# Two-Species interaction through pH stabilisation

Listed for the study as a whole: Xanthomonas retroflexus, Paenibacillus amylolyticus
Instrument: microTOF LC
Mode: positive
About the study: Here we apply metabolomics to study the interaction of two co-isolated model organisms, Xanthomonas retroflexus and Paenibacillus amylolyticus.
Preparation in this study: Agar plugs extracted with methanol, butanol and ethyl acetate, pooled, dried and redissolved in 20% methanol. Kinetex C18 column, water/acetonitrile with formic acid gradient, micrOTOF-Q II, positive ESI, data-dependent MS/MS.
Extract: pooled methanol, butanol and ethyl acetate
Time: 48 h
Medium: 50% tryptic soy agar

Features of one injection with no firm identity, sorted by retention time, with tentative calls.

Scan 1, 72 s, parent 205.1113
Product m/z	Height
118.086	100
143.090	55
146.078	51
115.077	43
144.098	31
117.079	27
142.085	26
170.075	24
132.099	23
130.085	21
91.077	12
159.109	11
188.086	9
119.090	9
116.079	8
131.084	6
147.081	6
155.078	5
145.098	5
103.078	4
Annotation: Reads as calcium adduct ion (CaC6H19N3O2+). This scan alone may not settle the call. Estimated probability 0.55.

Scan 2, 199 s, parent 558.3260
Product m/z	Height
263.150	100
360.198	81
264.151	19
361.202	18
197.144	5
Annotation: Tentatively CC(C)C(N)C(=O)NC(C(=O)N1CCCC1C(=O)N1CCCC1C(=O)NC(Cc1ccccc1)C(=O)O)C(C)C or a related isomer (C29H43N5O6, [M+H]+). Likely class: Polypeptides. This scan alone may not settle the call. Estimated probability 0.68.
Ranked candidates for C29H43N5O6 [M+H]+: CC(C)C(N)C(=O)NC(C(=O)N1CCCC1C(=O)N1CCCC1C(=O)NC(Cc1ccccc1)C(=O)O)C(C)C 68%; something else 32%

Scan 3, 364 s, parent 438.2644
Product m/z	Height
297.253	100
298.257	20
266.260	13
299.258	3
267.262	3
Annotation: Ion formula C20H41NO7P+; adduct and structure open. This scan alone may not settle the call.

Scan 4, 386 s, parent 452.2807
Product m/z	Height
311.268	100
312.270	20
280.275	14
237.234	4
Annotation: Ion formula C21H43NO7P+; adduct and structure open. This scan alone may not settle the call.

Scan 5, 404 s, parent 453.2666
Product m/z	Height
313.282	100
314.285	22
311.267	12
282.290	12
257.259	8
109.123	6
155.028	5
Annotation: Tentative composition C26H38NaO5+. Another ion of the same compound would help confirm this. Much of the strong signal is not assigned to this ion.

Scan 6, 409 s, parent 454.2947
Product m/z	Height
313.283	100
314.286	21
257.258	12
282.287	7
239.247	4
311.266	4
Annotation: Ion formula C21H45NO7P+; adduct and structure open. This scan alone may not settle the call.

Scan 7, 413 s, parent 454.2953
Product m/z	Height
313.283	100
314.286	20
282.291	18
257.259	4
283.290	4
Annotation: Ion formula C21H45NO7P+; adduct and structure open. This scan alone may not settle the call.

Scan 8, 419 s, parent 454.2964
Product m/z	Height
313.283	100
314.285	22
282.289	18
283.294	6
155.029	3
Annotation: Tentative composition C21H45NO7P+. This scan alone may not settle the call.

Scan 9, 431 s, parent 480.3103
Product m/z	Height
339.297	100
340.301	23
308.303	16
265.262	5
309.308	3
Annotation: Ion formula C23H47NO7P+; adduct and structure open. This scan alone may not settle the call.

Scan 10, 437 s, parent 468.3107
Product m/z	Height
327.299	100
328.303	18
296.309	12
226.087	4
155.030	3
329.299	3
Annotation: Ion formula C22H47NO7P+; adduct and structure open. This scan alone may not settle the call.

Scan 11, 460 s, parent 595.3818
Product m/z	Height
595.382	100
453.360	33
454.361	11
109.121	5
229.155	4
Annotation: [M+Na]+ of C31H56O9; best candidate, uncertain: CCCCCCCCCc1ccc(OCCOCCOCCOCCOCCOCCOCCOCCO)cc1. Another ion of the same compound would help confirm this. Estimated probability 0.54.
Assigned peaks: m/z 229.155 C14H22NaO+; m/z 595.382 C31H56NaO9+ precursor

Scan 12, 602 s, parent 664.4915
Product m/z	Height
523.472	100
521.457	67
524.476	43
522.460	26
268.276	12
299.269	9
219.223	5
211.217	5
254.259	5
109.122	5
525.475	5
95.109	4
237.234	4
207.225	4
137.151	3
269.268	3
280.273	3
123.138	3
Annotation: Ion formula C35H71NO8P+; adduct and structure open. Likely class: Glycerophospholipids. This scan alone may not settle the call. Estimated probability 0.95.
Assigned peaks: m/z 523.472 C33H63O4+

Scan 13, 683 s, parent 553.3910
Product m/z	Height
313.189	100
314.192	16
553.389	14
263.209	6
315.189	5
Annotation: Tentative composition C30H58NaO5S+. This scan alone may not settle the call. Much of the strong signal is not assigned to this ion.

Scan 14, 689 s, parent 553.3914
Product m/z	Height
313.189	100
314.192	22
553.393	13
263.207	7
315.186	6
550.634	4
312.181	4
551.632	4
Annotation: Tentative composition C30H58NaO5S+. Much of the strong signal is not assigned to this ion.

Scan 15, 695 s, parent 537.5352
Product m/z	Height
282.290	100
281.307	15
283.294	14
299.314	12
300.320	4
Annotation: Tentatively N-[2-(hexadecanoylamino)ethyl]hexadecanamide, CCCCCCCCCCCCCCCC(=O)NCCNC(=O)CCCCCCCCCCCCCCC or a related isomer (C34H68N2O2, [M+H]+). Likely class: Fatty Acyls. Estimated probability 0.51.
Ranked candidates for C34H68N2O2 [M+H]+: N-[2-(hexadecanoylamino)ethyl]hexadecanamide, CCCCCCCCCCCCCCCC(=O)NCCNC(=O)CCCCCCCCCCCCCCC 51%; something else 49%
